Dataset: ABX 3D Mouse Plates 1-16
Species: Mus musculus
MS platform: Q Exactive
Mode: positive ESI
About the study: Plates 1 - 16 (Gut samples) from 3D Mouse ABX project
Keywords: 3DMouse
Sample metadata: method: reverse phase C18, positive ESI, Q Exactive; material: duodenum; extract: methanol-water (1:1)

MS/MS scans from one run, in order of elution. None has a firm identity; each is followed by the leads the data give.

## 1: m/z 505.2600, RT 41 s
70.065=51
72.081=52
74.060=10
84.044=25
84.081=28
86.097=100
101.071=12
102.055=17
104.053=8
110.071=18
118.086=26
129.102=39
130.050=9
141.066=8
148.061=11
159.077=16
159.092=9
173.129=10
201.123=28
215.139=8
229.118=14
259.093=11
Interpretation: Low-mass fragments fit 173.129 C8H17N2O2+, 159.092 C10H11N2+, 159.077 C6H11N2O3+, 141.066 C6H9N2O2+, 130.050 C5H8NO3+, 118.086 C5H12NO2+, 110.071 C5H8N3+, 102.055 C4H8NO2+, 101.071 C4H9N2O+, 86.097 C5H12N+, 84.081 C5H10N+, 84.044 C4H6NO+, 74.060 C3H8NO+, 72.081 C4H10N+, 70.065 C4H8N+. Tentative formulas, best first: C19H41N2O13+ 0.12. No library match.

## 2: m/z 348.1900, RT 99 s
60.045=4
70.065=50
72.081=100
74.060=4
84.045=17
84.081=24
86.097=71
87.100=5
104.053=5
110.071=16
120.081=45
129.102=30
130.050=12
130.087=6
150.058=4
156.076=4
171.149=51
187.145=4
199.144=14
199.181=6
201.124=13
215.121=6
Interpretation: Low-mass fragments fit 130.087 C6H12NO2+, 130.050 C5H8NO3+, 120.081 C8H10N+, 110.071 C5H8N3+, 86.097 C5H12N+, 84.081 C5H10N+, 84.045 C4H6NO+, 72.081 C4H10N+, 70.065 C4H8N+. No confident formula. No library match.

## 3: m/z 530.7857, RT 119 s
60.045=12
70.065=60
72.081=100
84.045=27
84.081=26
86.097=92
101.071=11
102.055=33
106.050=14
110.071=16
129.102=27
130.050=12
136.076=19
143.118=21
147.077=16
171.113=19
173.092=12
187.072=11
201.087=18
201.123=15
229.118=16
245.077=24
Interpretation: Low-mass fragments fit 173.092 C7H13N2O3+, 171.113 C8H15N2O2+, 147.077 C5H11N2O3+, 143.118 C7H15N2O+, 136.076 C8H10NO+, 130.050 C5H8NO3+, 110.071 C5H8N3+, 106.050 C3H8NO3+, 102.055 C4H8NO2+, 101.071 C4H9N2O+, 86.097 C5H12N+, 84.081 C5H10N+, 84.045 C4H6NO+, 72.081 C4H10N+, 70.065 C4H8N+, 60.045 C2H6NO+. No confident formula. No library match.

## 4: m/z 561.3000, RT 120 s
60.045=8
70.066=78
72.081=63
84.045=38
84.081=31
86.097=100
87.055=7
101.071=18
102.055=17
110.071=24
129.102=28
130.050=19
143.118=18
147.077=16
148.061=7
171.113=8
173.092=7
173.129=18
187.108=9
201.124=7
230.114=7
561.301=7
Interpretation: Low-mass fragments fit 173.092 C7H13N2O3+, 171.113 C8H15N2O2+, 147.077 C5H11N2O3+, 143.118 C7H15N2O+, 130.050 C5H8NO3+, 110.071 C5H8N3+, 102.055 C4H8NO2+, 101.071 C4H9N2O+, 87.055 C3H7N2O+, 86.097 C5H12N+, 84.081 C5H10N+, 84.045 C4H6NO+, 72.081 C4H10N+, 70.066 C4H8N+, 60.045 C2H6NO+. No confident formula. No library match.

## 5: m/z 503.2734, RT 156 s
70.065=48 (C4H8N+)
72.081=21 (C4H10N+)
74.060=5 (C3H8NO+)
84.045=13 (C4H6NO+)
84.081=20 (C5H10N+)
86.097=100 (C5H12N+)
87.100=5
102.055=11 (C4H8NO2+)
110.071=9 (C5H8N3+)
120.081=13 (C8H10N+)
129.102=19
130.050=5 (C5H8NO3+)
132.102=12 (C6H14NO2+)
136.076=4
143.118=5 (C7H15N2O+)
147.077=4
183.149=6 (C10H19N2O+)
187.108=7 (C8H15N2O3+)
197.129=9 (C10H17N2O2+)
201.123=5 (C9H17N2O3+)
215.139=14 (C10H19N2O3+)
243.134=28 (C11H19N2O4+)
Interpretation: Ion formula probably C22H39N4O9+. Confidence 0.74.

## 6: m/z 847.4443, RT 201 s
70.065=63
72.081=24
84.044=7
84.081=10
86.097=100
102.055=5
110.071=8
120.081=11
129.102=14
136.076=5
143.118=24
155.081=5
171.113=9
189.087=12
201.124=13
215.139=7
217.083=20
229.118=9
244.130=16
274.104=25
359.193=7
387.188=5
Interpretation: Low-mass fragments fit 171.113 C8H15N2O2+, 143.118 C7H15N2O+, 120.081 C8H10N+, 110.071 C5H8N3+, 86.097 C5H12N+, 84.081 C5H10N+, 84.044 C4H6NO+, 72.081 C4H10N+, 70.065 C4H8N+. No confident formula. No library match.

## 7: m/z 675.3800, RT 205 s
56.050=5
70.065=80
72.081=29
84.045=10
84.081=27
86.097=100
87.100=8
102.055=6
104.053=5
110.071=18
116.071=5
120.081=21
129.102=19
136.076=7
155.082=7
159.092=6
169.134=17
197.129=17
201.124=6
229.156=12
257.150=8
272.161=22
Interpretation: Low-mass fragments fit 169.134 C9H17N2O+, 159.092 C10H11N2+, 155.082 C7H11N2O2+, 136.076 C8H10NO+, 120.081 C8H10N+, 110.071 C5H8N3+, 102.055 C4H8NO2+, 86.097 C5H12N+, 84.081 C5H10N+, 84.045 C4H6NO+, 72.081 C4H10N+, 70.065 C4H8N+, 56.050 C3H6N+. No confident formula. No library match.

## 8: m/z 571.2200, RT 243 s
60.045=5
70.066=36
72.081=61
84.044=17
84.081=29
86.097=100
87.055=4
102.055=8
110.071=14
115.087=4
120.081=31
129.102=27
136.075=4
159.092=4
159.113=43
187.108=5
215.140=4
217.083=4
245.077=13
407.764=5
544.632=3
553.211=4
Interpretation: Low-mass fragments fit 159.113 C7H15N2O2+, 120.081 C8H10N+, 110.071 C5H8N3+, 102.055 C4H8NO2+, 86.097 C5H12N+, 84.081 C5H10N+, 84.044 C4H6NO+, 72.081 C4H10N+, 70.066 C4H8N+. Tentative formulas, best first: C19H35N6O14+ 0.11; C18H39N2O18+ 0.09; C31H31N4O7+ 0.09. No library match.
